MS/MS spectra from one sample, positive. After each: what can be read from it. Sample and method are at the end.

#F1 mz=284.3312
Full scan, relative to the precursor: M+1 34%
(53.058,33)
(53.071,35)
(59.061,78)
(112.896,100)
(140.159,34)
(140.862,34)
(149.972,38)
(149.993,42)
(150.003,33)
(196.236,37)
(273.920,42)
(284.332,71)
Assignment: Best ion formula, uncertain: C19H42N+. A better scan would help confirm this. Much of the strong signal is not assigned to this ion. Observed at 1.5 min. Energy setting: 35.

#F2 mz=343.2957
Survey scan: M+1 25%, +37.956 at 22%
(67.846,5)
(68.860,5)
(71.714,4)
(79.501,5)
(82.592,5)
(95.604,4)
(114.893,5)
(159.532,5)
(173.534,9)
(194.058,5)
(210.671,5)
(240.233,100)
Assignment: Ion formula C19H39N2O3+; adduct and structure open. Observed at 1.4 min. Energy setting: 35.
Peak formulas, by exact mass: 240.233 C15H30NO+

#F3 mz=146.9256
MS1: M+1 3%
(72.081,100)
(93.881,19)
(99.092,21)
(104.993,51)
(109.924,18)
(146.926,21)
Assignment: No confident match or formula. Observed at 7.6 min. Energy setting: 35.

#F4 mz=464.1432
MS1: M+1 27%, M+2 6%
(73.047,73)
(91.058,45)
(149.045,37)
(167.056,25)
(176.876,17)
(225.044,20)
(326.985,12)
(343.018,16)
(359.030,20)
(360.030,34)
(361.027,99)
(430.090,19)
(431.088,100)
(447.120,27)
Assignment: By mass alone: 149.045 C5H9O5+. Observed at 13.5 min. Energy setting: 35.

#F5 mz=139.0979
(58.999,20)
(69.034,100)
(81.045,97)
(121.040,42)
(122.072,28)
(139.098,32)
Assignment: Ion formula C6H11N4+; adduct and structure open. The spectrum may be mixed. Observed at 6.0 min. Energy setting: 35.

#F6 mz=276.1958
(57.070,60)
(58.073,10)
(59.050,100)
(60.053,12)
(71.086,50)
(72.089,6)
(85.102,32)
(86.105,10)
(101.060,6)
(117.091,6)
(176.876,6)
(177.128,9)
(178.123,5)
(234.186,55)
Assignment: Likely formula C17H25NO2 ([M+H]+, ion C17H26NO2+). The spectrum may be mixed. Observed at 19.5 min. Energy setting: 35.
Peak formulas, by exact mass: 234.186 C15H24NO+; 178.123 C11H16NO+; 177.128 C12H17O+; 117.091 C6H13O2+; 101.060 C5H9O2+; 85.102 C6H13+; 71.086 C5H11+; 59.050 C3H7O+; 57.070 C4H9+

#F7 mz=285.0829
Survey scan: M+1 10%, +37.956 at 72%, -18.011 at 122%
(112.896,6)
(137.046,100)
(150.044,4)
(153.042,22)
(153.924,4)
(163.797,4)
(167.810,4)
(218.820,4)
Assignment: Best ion formula, uncertain: C10H13N4O6+. Observed at 3.4 min. Energy setting: 35.
Peak formulas, by exact mass: 153.042 C5H5N4O2+; 137.046 C5H5N4O+

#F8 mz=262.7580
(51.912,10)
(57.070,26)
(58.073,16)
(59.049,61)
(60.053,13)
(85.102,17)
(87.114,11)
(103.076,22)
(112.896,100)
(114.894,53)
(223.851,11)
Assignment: By mass alone: 59.049 C3H7O+, 57.070 C4H9+. The spectrum may be mixed. Observed at 10.3 min. Energy setting: 35.

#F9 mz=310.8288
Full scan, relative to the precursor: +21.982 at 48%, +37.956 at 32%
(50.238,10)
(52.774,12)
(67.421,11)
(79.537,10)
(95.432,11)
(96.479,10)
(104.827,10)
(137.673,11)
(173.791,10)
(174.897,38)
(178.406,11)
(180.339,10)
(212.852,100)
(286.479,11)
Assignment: Reads as inorganic or metal-containing ion. A better scan would help confirm this. Observed at 6.9 min. Energy setting: 35.

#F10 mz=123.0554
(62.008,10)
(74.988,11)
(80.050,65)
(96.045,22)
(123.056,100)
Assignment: [M+H]+ of C6H6N2O; a weak lead is Isonicotinamide, NC(=O)c1ccncc1 or something close to it. The spectrum may be mixed. Observed at 5.9 min. Energy setting: 35.
Peak formulas, by exact mass: 123.056 C6H7N2O+ precursor; 96.045 C5H6NO+; 80.050 C5H6N+
Chance of each structure for C6H6N2O [M+H]+: Nicotinamide, NC(=O)c1cccnc1 30%; Isonicotinamide, NC(=O)c1ccncc1 30%; something else 40%

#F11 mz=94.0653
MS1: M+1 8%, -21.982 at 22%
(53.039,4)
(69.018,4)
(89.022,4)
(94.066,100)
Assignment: Ion formula C6H8N+; adduct and structure open. Observed at 18.3 min. Energy setting: 35.

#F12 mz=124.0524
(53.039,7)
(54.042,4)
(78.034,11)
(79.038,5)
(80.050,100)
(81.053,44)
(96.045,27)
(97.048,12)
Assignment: By mass alone: 96.045 C5H6NO+, 80.050 C5H6N+, 78.034 C5H4N+, 53.039 C4H5+. The spectrum may be mixed. Observed at 1.6 min. Energy setting: 35.

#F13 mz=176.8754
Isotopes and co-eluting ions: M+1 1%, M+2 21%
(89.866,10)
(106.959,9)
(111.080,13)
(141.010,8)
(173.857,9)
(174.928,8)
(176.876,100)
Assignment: Reads as inorganic or metal-containing ion. Observed at 13.0 min. Energy setting: 35.

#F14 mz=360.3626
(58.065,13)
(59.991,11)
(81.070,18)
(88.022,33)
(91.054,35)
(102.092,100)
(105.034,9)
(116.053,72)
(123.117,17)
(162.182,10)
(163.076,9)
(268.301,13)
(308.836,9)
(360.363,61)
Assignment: Best ion formula, uncertain: C25H46N+. Much of the strong signal is not assigned to this ion. The spectrum may be mixed. Observed at 2.3 min. Energy setting: 35.

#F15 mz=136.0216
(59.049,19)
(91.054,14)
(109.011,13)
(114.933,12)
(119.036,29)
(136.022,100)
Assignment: Best ion formula, uncertain: C7H6NS+. The spectrum may be mixed. Observed at 12.2 min. Energy setting: 35.

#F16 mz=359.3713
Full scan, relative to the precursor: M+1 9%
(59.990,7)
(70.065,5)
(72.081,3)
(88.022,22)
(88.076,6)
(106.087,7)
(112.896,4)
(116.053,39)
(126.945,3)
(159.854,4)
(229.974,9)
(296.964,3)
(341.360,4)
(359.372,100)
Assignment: Ion formula C22H48NO2+; adduct and structure open. The selected precursor is its M+1 isotope peak. Observed at 1.7 min. Energy setting: 35.

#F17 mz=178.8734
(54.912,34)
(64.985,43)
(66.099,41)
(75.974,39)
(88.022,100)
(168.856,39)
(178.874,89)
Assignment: Reads as inorganic or metal-containing ion. Observed at 15.2 min. Energy setting: 35.

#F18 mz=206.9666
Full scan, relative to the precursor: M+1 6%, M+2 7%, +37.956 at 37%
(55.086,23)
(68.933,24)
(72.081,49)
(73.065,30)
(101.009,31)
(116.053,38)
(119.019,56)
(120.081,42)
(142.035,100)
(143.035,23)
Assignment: Unknown. Observed at 5.3 min. Energy setting: 35.

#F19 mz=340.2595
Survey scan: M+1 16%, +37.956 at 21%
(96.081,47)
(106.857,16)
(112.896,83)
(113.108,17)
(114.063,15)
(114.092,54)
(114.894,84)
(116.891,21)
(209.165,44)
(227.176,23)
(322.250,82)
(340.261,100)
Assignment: Ion formula C18H34N3O3+; adduct and structure open. Observed at 1.5 min. Energy setting: 35.
Peak formulas, by exact mass: 340.261 C18H34N3O3+ precursor; 322.250 C18H32N3O2+; 227.176 C12H23N2O2+; 209.165 C12H21N2O+; 114.092 C6H12NO+; 113.108 C6H13N2+; 96.081 C6H10N+

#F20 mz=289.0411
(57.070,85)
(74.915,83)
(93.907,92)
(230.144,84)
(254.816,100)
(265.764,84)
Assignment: Reads as inorganic or metal-containing ion. Observed at 2.2 min. Energy setting: 35.

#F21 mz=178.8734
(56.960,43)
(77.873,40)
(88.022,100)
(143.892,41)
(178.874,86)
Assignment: Reads as inorganic or metal-containing ion. Observed at 17.8 min. Energy setting: 35.

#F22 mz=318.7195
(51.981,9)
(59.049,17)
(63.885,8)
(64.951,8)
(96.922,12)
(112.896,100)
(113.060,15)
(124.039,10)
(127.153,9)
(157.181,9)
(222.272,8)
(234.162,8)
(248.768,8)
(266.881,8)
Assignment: By mass alone: 113.060 C6H9O2+, 59.049 C3H7O+. The spectrum may be mixed. Observed at 4.4 min. Energy setting: 35.

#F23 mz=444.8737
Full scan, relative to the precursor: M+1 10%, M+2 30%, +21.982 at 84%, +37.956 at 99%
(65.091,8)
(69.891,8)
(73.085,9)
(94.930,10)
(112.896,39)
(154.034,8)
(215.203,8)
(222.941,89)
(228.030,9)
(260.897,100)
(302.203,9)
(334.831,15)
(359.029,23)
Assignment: Reads as inorganic or metal-containing ion. Observed at 5.7 min. Energy setting: 35.

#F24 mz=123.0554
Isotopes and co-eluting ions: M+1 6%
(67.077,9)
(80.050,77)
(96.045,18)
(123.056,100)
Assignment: Likely formula C6H6N2O ([M+H]+, ion C6H7N2O+). Observed at 6.9 min. Energy setting: 35.
Peak formulas, by exact mass: 123.056 C6H7N2O+ precursor; 96.045 C5H6NO+; 80.050 C5H6N+
Chance of each structure for C6H6N2O [M+H]+: Nicotinamide, NC(=O)c1cccnc1 49%; Isonicotinamide, NC(=O)c1ccncc1 17%; something else 34%

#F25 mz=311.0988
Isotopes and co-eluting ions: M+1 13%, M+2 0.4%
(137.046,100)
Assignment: Likely formula C12H14N4O6 ([M+H]+, ion C12H15N4O6+). Observed at 2.0 min. Energy setting: 35.
Peak formulas, by exact mass: 137.046 C5H5N4O+
Chance of each structure for C12H14N4O6 [M+H]+: CC(=O)OCC1OC(n2cnc3c(=O)[nH]cnc32)C(O)C1O 28%; something else 72%

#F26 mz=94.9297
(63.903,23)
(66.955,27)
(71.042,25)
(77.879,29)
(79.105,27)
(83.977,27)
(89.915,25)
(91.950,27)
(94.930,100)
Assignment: Reads as inorganic or metal-containing ion. Observed at 9.5 min. Energy setting: 35.

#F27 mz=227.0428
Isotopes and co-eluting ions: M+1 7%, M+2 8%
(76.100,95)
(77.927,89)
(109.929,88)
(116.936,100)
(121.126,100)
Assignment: Ion formula C7H12KN2O4+; adduct and structure open. This ion alone may not settle the call. Much of the strong signal is not assigned to this ion. Observed at 3.7 min. Energy setting: 35.

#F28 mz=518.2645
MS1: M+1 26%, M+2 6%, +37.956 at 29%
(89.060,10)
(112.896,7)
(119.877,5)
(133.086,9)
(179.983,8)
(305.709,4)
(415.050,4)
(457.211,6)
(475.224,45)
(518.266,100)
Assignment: Likely the lipid LPE 18:1 (C23H46NO7P, [M+K]+). This ion alone may not settle the call. Observed at 1.4 min. Energy setting: 35.
Peak formulas, by exact mass: 518.266 C23H46KNO7P+ precursor; 475.224 C21H41KO7P+; 179.983 C2H8KNO4P+; 133.086 C6H13O3+; 89.060 C4H9O2+

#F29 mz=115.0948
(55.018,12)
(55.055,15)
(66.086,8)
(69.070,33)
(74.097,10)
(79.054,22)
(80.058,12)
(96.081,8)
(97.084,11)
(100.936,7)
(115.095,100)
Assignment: [M+H]+ of C6H11NO; best candidate, uncertain: Caprolactam, OC1=NCCCCC1. The selected precursor is its M+1 isotope peak. The spectrum may be mixed. Observed at 1.7 min. Energy setting: 35.

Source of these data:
Species: Vibrio cholerae
Acquired on: Thermo Fusion Orbitrap
Genotype: wild type
Method: hilic pos
Strain: N16961 background
Material: bacterial cells
This injection: sample source: Bacterial origin
Title: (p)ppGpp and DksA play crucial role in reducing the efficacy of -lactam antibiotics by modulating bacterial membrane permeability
